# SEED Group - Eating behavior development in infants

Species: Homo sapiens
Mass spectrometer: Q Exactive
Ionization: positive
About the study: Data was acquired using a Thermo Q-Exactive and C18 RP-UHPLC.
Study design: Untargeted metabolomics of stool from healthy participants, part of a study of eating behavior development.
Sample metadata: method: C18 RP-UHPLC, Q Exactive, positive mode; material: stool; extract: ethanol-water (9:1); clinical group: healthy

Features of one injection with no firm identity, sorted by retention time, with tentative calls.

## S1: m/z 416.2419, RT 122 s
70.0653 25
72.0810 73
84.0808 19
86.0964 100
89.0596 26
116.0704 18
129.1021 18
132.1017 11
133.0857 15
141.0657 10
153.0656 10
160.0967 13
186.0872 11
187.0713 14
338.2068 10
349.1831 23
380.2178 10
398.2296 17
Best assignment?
Fragments with one fitting formula: 160.0967 C7H14NO3+, 153.0656 C7H9N2O2+, 141.0657 C6H9N2O2+, 133.0857 C6H13O3+, 132.1017 C6H14NO2+, 129.1021 C6H13N2O+, 116.0704 C5H10NO2+, 89.0596 C4H9O2+, 86.0964 C5H12N+, 84.0808 C5H10N+, 72.0810 C4H10N+, 70.0653 C4H8N+. Possible markers: 89.0596 (polyethylene glycol unit), 86.0964 (leucine or isoleucine immonium), 84.0808 (lysine or pipecolate immonium). No confident formula. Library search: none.

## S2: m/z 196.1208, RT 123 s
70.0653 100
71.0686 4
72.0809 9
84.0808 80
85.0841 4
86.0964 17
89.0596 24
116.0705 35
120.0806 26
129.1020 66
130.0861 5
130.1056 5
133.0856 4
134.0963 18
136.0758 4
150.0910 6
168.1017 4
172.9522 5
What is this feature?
Fragments with one fitting formula: 134.0963 C9H12N+, 120.0806 C8H10N+, 86.0964 C5H12N+, 72.0809 C4H10N+. Possible markers: 120.0806 (phenylalanine immonium), 86.0964 (leucine or isoleucine immonium). No confident formula. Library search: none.

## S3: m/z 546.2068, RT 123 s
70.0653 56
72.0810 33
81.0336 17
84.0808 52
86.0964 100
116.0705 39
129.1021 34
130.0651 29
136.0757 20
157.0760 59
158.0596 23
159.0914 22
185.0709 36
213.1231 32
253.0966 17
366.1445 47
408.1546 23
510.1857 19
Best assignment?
Neutral losses: 2 H2O to 510.1857, C6H12O6 to 366.1445. Fragments with one fitting formula: 159.0914 C10H11N2+, 157.0760 C10H9N2+, 136.0757 C8H10NO+, 130.0651 C9H8N+, 129.1021 C6H13N2O+, 116.0705 C5H10NO2+, 86.0964 C5H12N+, 84.0808 C5H10N+, 81.0336 C5H5O+, 72.0810 C4H10N+, 70.0653 C4H8N+. Possible markers: 159.0914 (tryptophan immonium), 136.0757 (tyrosine immonium), 130.0651 (indole methylene). Formula candidates: C26H32N3O10+ (score 0.11, explains 100%). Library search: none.

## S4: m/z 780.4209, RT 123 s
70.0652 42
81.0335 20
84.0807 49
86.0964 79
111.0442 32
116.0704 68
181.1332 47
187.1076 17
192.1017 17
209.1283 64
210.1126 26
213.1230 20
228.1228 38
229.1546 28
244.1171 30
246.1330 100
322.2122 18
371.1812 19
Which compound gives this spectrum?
Fragments with one fitting formula: 116.0704 C5H10NO2+, 111.0442 C6H7O2+, 86.0964 C5H12N+, 84.0807 C5H10N+, 81.0335 C5H5O+, 70.0652 C4H8N+. Possible markers: 86.0964 (leucine or isoleucine immonium), 84.0807 (lysine or pipecolate immonium), 70.0652 (proline immonium). No confident formula. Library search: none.

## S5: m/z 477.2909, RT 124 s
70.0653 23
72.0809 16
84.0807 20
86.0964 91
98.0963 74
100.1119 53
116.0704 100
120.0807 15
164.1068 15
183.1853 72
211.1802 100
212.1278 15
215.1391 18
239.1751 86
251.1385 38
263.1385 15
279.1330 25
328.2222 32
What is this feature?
Fragments with one fitting formula: 164.1068 C10H14NO+, 120.0807 C8H10N+, 116.0704 C5H10NO2+, 100.1119 C6H14N+, 98.0963 C6H12N+, 86.0964 C5H12N+, 84.0807 C5H10N+, 72.0809 C4H10N+, 70.0653 C4H8N+. Possible markers: 86.0964 (leucine or isoleucine immonium), 84.0807 (lysine or pipecolate immonium), 70.0653 (proline immonium). No confident formula. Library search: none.

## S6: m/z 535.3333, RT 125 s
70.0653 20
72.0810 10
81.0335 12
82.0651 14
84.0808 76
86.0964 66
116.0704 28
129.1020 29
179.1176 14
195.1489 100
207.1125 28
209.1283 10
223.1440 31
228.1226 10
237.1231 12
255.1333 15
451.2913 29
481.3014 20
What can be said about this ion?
Neutral losses: 3 H2O to 481.3014. Fragments with one fitting formula: 129.1020 C6H13N2O+, 116.0704 C5H10NO2+, 86.0964 C5H12N+, 84.0808 C5H10N+, 82.0651 C5H8N+, 81.0335 C5H5O+, 72.0810 C4H10N+, 70.0653 C4H8N+. Possible markers: 86.0964 (leucine or isoleucine immonium), 84.0808 (lysine or pipecolate immonium), 70.0653 (proline immonium). Formula candidates: C24H47N4O9+ (score 0.15, explains 100%). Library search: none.

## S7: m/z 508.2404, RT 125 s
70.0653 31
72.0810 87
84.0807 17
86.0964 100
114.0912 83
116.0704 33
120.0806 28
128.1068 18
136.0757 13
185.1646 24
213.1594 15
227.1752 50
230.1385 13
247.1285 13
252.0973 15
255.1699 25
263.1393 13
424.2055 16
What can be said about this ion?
Fragments with one fitting formula: 136.0757 C8H10NO+, 128.1068 C7H14NO+, 120.0806 C8H10N+, 116.0704 C5H10NO2+, 114.0912 C6H12NO+, 86.0964 C5H12N+, 84.0807 C5H10N+, 72.0810 C4H10N+, 70.0653 C4H8N+. Possible markers: 120.0806 (phenylalanine immonium), 86.0964 (leucine or isoleucine immonium), 84.0807 (lysine or pipecolate immonium). No confident formula. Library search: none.

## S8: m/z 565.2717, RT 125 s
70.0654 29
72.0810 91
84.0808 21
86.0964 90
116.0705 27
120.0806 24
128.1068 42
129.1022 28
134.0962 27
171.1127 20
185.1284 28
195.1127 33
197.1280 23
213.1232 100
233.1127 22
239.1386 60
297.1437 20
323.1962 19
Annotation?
Fragments with one fitting formula: 171.1127 C8H15N2O2+, 134.0962 C9H12N+, 129.1022 C6H13N2O+, 128.1068 C7H14NO+, 120.0806 C8H10N+, 116.0705 C5H10NO2+, 86.0964 C5H12N+, 84.0808 C5H10N+, 72.0810 C4H10N+, 70.0654 C4H8N+. Possible markers: 120.0806 (phenylalanine immonium), 86.0964 (leucine or isoleucine immonium), 84.0808 (lysine or pipecolate immonium). Formula candidates: C23H41N4O12+ (score 0.14, explains 100%). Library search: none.

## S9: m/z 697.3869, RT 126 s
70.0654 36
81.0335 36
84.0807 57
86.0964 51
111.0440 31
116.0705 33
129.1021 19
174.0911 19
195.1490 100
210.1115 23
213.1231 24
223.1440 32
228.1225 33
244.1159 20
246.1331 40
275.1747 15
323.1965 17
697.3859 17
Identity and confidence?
Fragments with one fitting formula: 129.1021 C6H13N2O+, 116.0705 C5H10NO2+, 111.0440 C6H7O2+, 86.0964 C5H12N+, 84.0807 C5H10N+, 81.0335 C5H5O+, 70.0654 C4H8N+. Possible markers: 86.0964 (leucine or isoleucine immonium), 84.0807 (lysine or pipecolate immonium), 70.0654 (proline immonium). Formula candidates: C35H57N2O12+ (score 0.14, explains 96%). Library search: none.

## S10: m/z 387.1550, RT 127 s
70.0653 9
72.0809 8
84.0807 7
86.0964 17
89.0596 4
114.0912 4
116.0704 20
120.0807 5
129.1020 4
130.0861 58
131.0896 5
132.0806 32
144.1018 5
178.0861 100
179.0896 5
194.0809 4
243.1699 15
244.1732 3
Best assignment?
Best ion formula, uncertain: C20H23N2O6+.
Fragment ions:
70.0653 C4H8N+
72.0809 C4H10N+
84.0807 C5H10N+
86.0964 C5H12N+
89.0596 C4H9O2+
116.0704 C5H10NO2+
120.0807 C8H10N+
129.1020 C6H13N2O+
130.0861 C6H12NO2+
132.0806 C9H10N+
144.1018 C7H14NO2+
178.0861 C10H12NO2+
194.0809 C10H12NO3+

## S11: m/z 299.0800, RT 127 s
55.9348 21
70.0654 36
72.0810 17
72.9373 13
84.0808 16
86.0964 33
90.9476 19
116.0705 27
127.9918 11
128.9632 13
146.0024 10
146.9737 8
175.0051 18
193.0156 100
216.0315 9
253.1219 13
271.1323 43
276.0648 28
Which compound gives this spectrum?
Likely iron adduct ion: FeC12H21NO4+.

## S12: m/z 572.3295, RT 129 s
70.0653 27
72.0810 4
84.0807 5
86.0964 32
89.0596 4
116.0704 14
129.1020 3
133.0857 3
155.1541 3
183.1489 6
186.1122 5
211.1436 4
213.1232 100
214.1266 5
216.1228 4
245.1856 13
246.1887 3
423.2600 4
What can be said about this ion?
Fragments with one fitting formula: 116.0704 C5H10NO2+, 86.0964 C5H12N+, 84.0807 C5H10N+, 70.0653 C4H8N+. Possible markers: 86.0964 (leucine or isoleucine immonium), 70.0653 (proline immonium). No confident formula. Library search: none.

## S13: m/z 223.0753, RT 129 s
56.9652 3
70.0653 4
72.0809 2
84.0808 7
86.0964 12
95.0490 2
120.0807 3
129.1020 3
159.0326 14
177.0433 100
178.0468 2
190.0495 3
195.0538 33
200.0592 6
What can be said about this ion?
Fragments with one fitting formula: 86.0964 C5H12N+, 84.0808 C5H10N+. No confident formula. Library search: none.

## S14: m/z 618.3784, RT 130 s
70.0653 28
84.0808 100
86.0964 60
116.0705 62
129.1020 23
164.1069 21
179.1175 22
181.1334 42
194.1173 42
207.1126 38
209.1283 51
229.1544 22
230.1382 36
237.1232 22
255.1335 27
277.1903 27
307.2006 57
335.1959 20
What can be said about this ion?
Fragments with one fitting formula: 164.1069 C10H14NO+, 129.1020 C6H13N2O+, 116.0705 C5H10NO2+, 86.0964 C5H12N+, 84.0808 C5H10N+, 70.0653 C4H8N+. Possible markers: 86.0964 (leucine or isoleucine immonium), 84.0808 (lysine or pipecolate immonium), 70.0653 (proline immonium). No confident formula. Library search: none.

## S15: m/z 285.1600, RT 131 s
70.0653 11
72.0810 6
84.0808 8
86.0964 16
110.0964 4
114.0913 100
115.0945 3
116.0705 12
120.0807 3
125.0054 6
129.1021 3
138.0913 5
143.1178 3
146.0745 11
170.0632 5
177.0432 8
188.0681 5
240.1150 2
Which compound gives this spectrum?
Best ion formula, uncertain: C17H21N2O2+.
Fragment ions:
70.0653 C4H8N+
72.0810 C4H10N+
84.0808 C5H10N+
86.0964 C5H12N+
114.0913 C6H12NO+
116.0705 C5H10NO2+
138.0913 C8H12NO+

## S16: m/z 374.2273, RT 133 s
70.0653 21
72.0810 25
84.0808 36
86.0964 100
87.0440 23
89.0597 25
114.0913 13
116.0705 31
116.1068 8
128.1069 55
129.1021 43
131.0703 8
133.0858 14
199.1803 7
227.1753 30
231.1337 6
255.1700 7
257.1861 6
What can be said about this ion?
Best ion formula, uncertain: C17H32N3O6+.
Chance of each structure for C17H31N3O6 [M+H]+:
Ile-Ile-Glu, CCC(C)C(N)C(=O)NC(C(=O)NC(CCC(=O)O)C(=O)O)C(C)CC 30%
Leu-Leu-Glu, CC(C)CC(N)C(=O)NC(CC(C)C)C(=O)NC(CCC(=O)O)C(=O)O 3%
other 67%
Fragment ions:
70.0653 C4H8N+
72.0810 C4H10N+
84.0808 C5H10N+
86.0964 C5H12N+
87.0440 C4H7O2+
89.0597 C4H9O2+
114.0913 C6H12NO+
116.0705 C5H10NO2+
116.1068 C6H14NO+
128.1069 C7H14NO+
129.1021 C6H13N2O+
131.0703 C6H11O3+
133.0858 C6H13O3+
199.1803 C11H23N2O+
227.1753 C12H23N2O2+
231.1337 C10H19N2O4+
255.1700 C13H23N2O3+
257.1861 C13H25N2O3+

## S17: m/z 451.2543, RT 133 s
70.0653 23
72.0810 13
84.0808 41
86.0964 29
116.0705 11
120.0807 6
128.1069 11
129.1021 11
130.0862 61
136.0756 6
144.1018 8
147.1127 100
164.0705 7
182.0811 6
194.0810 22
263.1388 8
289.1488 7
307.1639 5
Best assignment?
Best ion formula, uncertain: C22H35N4O6+.
Fragment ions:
70.0653 C4H8N+
72.0810 C4H10N+
84.0808 C5H10N+
86.0964 C5H12N+
116.0705 C5H10NO2+
120.0807 C8H10N+
128.1069 C7H14NO+
129.1021 C6H13N2O+
130.0862 C6H12NO2+
136.0756 C8H10NO+
144.1018 C7H14NO2+
147.1127 C6H15N2O2+
164.0705 C9H10NO2+
182.0811 C9H12NO3+
194.0810 C10H12NO3+
263.1388 C14H19N2O3+
307.1639 C16H23N2O4+

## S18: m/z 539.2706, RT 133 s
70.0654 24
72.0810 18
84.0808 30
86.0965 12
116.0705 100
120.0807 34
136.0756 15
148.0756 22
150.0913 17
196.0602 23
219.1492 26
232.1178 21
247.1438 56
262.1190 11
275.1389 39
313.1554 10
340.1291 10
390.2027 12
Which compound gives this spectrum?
Fragments with one fitting formula: 150.0913 C9H12NO+, 136.0756 C8H10NO+, 120.0807 C8H10N+, 116.0705 C5H10NO2+, 86.0965 C5H12N+, 84.0808 C5H10N+, 72.0810 C4H10N+, 70.0654 C4H8N+. Possible markers: 136.0756 (tyrosine immonium), 120.0807 (phenylalanine immonium), 84.0808 (lysine or pipecolate immonium). Formula candidates: C25H39N4O9+ (score 0.09, explains 97%). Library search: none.

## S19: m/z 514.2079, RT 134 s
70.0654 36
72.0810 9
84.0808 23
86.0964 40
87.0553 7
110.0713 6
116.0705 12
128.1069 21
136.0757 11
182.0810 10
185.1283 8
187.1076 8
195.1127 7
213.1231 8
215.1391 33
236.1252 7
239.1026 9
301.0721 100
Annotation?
Fragments with one fitting formula: 136.0757 C8H10NO+, 128.1069 C7H14NO+, 116.0705 C5H10NO2+, 110.0713 C5H8N3+, 87.0553 C3H7N2O+, 86.0964 C5H12N+, 84.0808 C5H10N+, 72.0810 C4H10N+, 70.0654 C4H8N+. Possible markers: 86.0964 (leucine or isoleucine immonium), 84.0808 (lysine or pipecolate immonium), 70.0654 (proline immonium). Formula candidates: C28H28N5O5+ (score 0.08, explains 93%). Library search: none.

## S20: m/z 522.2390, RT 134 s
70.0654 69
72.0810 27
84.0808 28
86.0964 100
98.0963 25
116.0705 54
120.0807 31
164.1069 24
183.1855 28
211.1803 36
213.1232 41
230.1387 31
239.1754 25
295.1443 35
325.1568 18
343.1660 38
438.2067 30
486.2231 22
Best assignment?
Fragments with one fitting formula: 164.1069 C10H14NO+, 120.0807 C8H10N+, 116.0705 C5H10NO2+, 98.0963 C6H12N+, 86.0964 C5H12N+, 84.0808 C5H10N+, 72.0810 C4H10N+, 70.0654 C4H8N+. Possible markers: 120.0807 (phenylalanine immonium), 86.0964 (leucine or isoleucine immonium), 84.0808 (lysine or pipecolate immonium). No confident formula. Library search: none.

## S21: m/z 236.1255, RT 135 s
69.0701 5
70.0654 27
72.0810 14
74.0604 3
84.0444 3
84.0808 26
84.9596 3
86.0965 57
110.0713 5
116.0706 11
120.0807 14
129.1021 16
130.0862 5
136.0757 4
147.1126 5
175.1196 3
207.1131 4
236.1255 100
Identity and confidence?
Best ion formula, uncertain: C11H19NNaO3+. This ion alone may not settle the call.
Fragment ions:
69.0701 C5H9+
70.0654 C4H8N+
72.0810 C4H10N+
74.0604 C3H8NO+
84.0444 C4H6NO+
84.0808 C5H10N+
86.0965 C5H12N+
116.0706 C5H10NO2+
120.0807 C8H10N+
130.0862 C6H12NO2+
136.0757 C8H10NO+
236.1255 C11H19NNaO3+ precursor

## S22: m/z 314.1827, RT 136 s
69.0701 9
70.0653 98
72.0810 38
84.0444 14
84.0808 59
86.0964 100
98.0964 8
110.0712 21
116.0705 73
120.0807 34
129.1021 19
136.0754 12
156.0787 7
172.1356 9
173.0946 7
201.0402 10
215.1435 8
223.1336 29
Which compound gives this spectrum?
Fragments with one fitting formula: 129.1021 C6H13N2O+, 120.0807 C8H10N+, 116.0705 C5H10NO2+, 110.0712 C5H8N3+, 98.0964 C6H12N+, 86.0964 C5H12N+, 84.0808 C5H10N+, 84.0444 C4H6NO+, 72.0810 C4H10N+, 70.0653 C4H8N+, 69.0701 C5H9+. Possible markers: 120.0807 (phenylalanine immonium), 110.0712 (histidine immonium), 86.0964 (leucine or isoleucine immonium). No confident formula. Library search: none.

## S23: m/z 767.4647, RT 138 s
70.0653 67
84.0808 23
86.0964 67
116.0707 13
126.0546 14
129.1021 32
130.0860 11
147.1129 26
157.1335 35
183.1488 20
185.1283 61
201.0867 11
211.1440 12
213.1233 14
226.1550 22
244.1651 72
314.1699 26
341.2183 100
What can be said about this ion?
Fragments with one fitting formula: 157.1335 C8H17N2O+, 147.1129 C6H15N2O2+, 129.1021 C6H13N2O+, 116.0707 C5H10NO2+, 86.0964 C5H12N+, 84.0808 C5H10N+, 70.0653 C4H8N+. Possible markers: 86.0964 (leucine or isoleucine immonium), 84.0808 (lysine or pipecolate immonium), 70.0653 (proline immonium). No confident formula. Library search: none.

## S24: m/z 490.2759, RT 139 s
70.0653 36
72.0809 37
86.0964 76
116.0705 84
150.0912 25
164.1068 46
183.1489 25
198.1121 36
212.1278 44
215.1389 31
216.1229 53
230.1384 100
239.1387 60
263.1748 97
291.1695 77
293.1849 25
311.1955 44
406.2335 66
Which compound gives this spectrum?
Likely formula C22H39N3O9 ([M+H]+, ion C22H40N3O9+). Class: Carboxylic acids and derivatives.
Fragment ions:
70.0653 C4H8N+
72.0809 C4H10N+
86.0964 C5H12N+
116.0705 C5H10NO2+
150.0912 C9H12NO+
164.1068 C10H14NO+
183.1489 C10H19N2O+
198.1121 C10H16NO3+
212.1278 C11H18NO3+
215.1389 C10H19N2O3+
216.1229 C10H18NO4+
230.1384 C11H20NO4+
239.1387 C12H19N2O3+
263.1748 C15H23N2O2+
293.1849 C16H25N2O3+
311.1955 C16H27N2O4+
406.2335 C21H32N3O5+

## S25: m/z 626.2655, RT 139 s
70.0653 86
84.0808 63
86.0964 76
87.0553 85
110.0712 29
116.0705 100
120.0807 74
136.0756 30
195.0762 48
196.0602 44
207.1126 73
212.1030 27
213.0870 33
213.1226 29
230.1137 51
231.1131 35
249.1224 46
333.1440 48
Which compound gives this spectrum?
Fragments with one fitting formula: 136.0756 C8H10NO+, 120.0807 C8H10N+, 116.0705 C5H10NO2+, 110.0712 C5H8N3+, 87.0553 C3H7N2O+, 86.0964 C5H12N+, 84.0808 C5H10N+, 70.0653 C4H8N+. Possible markers: 136.0756 (tyrosine immonium), 120.0807 (phenylalanine immonium), 110.0712 (histidine immonium). No confident formula. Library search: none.
